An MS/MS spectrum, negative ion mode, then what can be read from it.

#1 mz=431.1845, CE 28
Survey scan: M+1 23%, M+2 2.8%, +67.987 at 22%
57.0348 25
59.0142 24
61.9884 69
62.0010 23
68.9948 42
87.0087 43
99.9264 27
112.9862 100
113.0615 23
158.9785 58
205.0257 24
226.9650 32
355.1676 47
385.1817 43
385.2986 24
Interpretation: Fragments with one fitting formula: 113.0615 C6H9O2-, 87.0087 C3H3O3-, 59.0142 C2H3O2-, 57.0348 C3H5O-. It comes off at 154 s.

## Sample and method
Organism: Mus musculus
Acquired on: Thermo Q Exactive HF hybrid Orbitrap
Study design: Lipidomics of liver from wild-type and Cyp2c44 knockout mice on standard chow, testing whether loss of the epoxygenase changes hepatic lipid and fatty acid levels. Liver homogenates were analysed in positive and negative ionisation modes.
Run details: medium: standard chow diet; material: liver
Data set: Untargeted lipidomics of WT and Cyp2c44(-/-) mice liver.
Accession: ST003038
